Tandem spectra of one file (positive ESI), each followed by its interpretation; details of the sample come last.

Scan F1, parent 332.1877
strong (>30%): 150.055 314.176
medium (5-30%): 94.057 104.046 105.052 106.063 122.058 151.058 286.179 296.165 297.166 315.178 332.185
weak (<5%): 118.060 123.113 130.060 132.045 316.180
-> Best ion formula, uncertain: C19H26NO4+. Another ion of the same compound would help confirm this. Eluted at 15.8 min.
Annotated peaks: 332.185 C19H26NO4+ precursor; 314.176 C19H24NO3+; 296.165 C19H22NO2+; 286.179 C18H24NO2+; 150.055 C8H8NO2+

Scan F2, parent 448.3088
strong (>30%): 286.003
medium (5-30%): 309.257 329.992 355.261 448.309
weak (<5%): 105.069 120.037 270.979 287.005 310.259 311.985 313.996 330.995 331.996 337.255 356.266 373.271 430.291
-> Best ion formula, uncertain: C26H42NO5+. Much of the strong signal is not assigned to this ion. Eluted at 15.8 min.

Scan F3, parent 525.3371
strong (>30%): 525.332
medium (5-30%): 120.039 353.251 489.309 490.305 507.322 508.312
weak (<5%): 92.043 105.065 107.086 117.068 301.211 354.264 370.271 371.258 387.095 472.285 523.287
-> Losses from the precursor: NH3 to 508.312, H2O to 507.322. Small ions: 105.065 C3H9N2O2+. No confident formula. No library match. Eluted at 15.9 min.

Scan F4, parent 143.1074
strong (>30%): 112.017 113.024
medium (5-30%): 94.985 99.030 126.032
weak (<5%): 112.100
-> Best ion formula, uncertain: C8H15O2+. Much of the strong signal is not assigned to this ion. Eluted at 15.9 min.

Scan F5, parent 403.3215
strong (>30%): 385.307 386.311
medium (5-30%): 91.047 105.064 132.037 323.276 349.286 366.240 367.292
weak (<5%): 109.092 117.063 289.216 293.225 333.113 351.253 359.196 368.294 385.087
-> Losses from the precursor: H2O to 385.307, 3 H2O to 349.286. Formula candidates: C21H43N2O5+, score 0.11. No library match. Eluted at 16.0 min.

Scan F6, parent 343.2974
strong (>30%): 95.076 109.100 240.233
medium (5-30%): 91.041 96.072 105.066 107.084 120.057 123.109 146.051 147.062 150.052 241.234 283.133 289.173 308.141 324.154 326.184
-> Best ion formula, uncertain: C19H39N2O3+. Much of the strong signal is not assigned to this ion. Eluted at 16.0 min.

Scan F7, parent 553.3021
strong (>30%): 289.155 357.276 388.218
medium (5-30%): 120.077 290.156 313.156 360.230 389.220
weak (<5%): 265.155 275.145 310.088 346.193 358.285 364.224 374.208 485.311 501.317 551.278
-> No confident formula. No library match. Eluted at 16.0 min.

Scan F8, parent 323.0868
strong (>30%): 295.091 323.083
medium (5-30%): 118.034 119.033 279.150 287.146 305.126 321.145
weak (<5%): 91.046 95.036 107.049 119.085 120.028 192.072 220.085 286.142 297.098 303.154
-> Losses from the precursor: CO to 295.091. Formula candidates: C14H15N2O7+, score 0.08. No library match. Eluted at 16.1 min.

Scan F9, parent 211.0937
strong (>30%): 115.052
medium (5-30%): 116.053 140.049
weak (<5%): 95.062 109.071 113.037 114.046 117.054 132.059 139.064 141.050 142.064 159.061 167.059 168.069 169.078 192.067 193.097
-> Formula candidates: C6H15N2O6+, score 0.10. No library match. Eluted at 16.2 min.

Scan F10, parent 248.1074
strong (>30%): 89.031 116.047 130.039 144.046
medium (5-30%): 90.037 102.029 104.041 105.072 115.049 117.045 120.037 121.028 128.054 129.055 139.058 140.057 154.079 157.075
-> Small ions: 115.049 C4H7N2O2+. Formula candidates: C9H18N3O3S+, score 0.22. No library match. Eluted at 16.2 min.

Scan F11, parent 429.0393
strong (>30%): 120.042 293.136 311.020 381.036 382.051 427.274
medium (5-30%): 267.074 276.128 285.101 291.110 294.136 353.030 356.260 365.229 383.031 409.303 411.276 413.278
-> Losses from the precursor: CH2O2 to 383.031, CH4S to 381.036. No confident formula. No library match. Eluted at 16.2 min.

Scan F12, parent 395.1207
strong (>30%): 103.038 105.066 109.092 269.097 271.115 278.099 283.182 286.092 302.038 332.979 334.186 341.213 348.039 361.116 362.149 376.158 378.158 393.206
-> Small ions: 103.038 C4H7O3+. No confident formula. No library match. Eluted at 16.2 min.

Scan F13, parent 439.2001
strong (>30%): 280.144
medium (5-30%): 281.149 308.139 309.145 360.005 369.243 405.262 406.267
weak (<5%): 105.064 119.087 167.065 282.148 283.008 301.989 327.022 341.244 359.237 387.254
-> Ion C23H27N4O5+, likely [M+H]+ of C23H26N4O5; structure open. Likely class: Carboxylic acids and derivatives. Eluted at 16.3 min.
Annotated peaks: 309.145 C15H21N2O5+; 308.139 C18H18N3O2+; 280.144 C17H18N3O+

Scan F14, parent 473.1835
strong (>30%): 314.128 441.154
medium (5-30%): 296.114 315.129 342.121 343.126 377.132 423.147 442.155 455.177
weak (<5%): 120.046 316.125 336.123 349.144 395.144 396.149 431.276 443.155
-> Ion C26H25N4O5+, likely [M+H]+ of C26H24N4O5; structure open. Likely class: Carboxylic acids and derivatives. A better scan would help confirm this. Eluted at 16.4 min.
Annotated peaks: 441.154 C25H21N4O4+; 423.147 C25H19N4O3+; 377.132 C25H17N2O2+; 314.128 C20H16N3O+

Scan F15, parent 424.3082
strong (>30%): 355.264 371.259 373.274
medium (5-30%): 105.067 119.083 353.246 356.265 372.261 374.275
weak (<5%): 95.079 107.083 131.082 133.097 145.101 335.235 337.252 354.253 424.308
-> Best ion formula, uncertain: C24H42NO5+. Eluted at 16.5 min.

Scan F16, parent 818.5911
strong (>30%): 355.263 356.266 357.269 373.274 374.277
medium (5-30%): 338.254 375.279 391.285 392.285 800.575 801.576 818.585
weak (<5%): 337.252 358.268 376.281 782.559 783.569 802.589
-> Best ion formula, uncertain: C48H81O10+. What was isolated is the M+1 isotope of that ion. Eluted at 16.5 min.

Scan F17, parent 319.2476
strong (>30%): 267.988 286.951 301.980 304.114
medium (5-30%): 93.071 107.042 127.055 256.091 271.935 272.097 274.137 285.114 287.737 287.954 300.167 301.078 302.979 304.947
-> Small ions: 93.071 C7H9+. No confident formula. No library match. Eluted at 16.6 min.

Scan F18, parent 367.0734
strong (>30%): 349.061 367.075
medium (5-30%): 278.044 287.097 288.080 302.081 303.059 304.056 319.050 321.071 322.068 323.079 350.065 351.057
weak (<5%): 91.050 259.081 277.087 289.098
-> Losses from the precursor: H2O to 349.061. Formula candidates: C15H16N2O7P+, score 0.17. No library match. Eluted at 16.7 min.

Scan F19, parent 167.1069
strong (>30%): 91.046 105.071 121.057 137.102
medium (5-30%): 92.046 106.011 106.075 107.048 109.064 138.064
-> Ion C10H15O2+, likely [M+H]+ of C10H14O2; structure open. Much of the strong signal is not assigned to this ion. Eluted at 16.7 min.

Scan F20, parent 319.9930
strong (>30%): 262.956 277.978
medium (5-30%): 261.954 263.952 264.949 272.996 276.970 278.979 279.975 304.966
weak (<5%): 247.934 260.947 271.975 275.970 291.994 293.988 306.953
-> Reads as inorganic or metal-containing ion. Eluted at 16.7 min.

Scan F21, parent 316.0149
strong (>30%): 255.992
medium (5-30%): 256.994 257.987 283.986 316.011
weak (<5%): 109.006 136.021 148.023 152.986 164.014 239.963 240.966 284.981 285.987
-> Best ion formula, uncertain: C12H14NO3S3+. Eluted at 16.8 min.
Annotated peaks: 316.011 C12H14NO3S3+ precursor; 283.986 C11H10NO2S3+; 255.992 C10H10NOS3+

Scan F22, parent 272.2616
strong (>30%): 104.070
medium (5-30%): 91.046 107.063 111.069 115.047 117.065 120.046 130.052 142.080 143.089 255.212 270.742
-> Formula candidates: C16H34NO2+, score 0.18. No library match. Eluted at 16.9 min.

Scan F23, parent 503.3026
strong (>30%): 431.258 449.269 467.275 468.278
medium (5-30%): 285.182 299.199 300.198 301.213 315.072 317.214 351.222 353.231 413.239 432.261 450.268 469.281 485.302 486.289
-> Best ion formula, uncertain: C29H43O7+. Eluted at 16.9 min.
Annotated peaks: 467.275 C29H39O5+; 449.269 C29H37O4+; 431.258 C29H35O3+; 353.231 C20H33O5+; 317.214 C20H29O3+; 299.199 C20H27O2+

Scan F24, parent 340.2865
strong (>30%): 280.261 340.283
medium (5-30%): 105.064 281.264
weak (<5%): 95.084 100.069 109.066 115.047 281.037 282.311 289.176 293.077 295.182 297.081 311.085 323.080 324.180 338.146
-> Formula candidates: C20H38NO3+, score 0.13. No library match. Eluted at 17.0 min.

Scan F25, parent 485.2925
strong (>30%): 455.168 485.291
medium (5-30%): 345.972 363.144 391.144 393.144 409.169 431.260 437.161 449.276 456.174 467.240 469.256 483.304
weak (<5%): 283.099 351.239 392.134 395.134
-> Best ion formula, uncertain: C29H41O6+. Another ion of the same compound would help confirm this. Much of the strong signal is not assigned to this ion. Eluted at 17.0 min.

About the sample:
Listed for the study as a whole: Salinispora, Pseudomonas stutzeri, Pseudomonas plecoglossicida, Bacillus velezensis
Mass spectrometer: micrOTOF-Q II
Preparation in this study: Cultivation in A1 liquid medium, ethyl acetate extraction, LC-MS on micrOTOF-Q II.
This injection: material: culture extract; medium: A1 liquid medium; extract: ethyl acetate
Title: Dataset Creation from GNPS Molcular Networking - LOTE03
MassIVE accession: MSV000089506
